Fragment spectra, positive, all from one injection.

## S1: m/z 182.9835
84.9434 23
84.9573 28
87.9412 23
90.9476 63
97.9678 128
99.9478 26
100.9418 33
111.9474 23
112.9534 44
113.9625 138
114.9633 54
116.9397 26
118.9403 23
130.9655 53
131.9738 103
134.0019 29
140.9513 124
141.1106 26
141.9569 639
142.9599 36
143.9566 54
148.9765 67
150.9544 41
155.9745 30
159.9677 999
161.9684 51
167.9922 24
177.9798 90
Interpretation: Reads as inorganic or metal-containing ion. Confidence 0.80. Eluted at 14.7 min.

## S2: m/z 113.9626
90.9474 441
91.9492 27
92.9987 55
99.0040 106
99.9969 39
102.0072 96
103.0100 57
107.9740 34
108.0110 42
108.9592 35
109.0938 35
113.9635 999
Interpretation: Likely iron adduct ion: FeC2H4NO+. This scan alone may not settle the call. Confidence 0.93. Eluted at 14.7 min.

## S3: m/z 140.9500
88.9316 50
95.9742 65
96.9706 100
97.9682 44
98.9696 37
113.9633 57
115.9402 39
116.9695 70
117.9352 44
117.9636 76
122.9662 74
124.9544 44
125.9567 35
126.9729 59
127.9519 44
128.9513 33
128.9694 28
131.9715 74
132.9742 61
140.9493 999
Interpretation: Reads as inorganic or metal-containing ion. This scan alone may not settle the call. Confidence 0.78. Eluted at 14.7 min.

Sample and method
Source: Citrus sinensis
Acquired on: maXis 4G
Material: leaf
Extract: ethanol (100%)
Study: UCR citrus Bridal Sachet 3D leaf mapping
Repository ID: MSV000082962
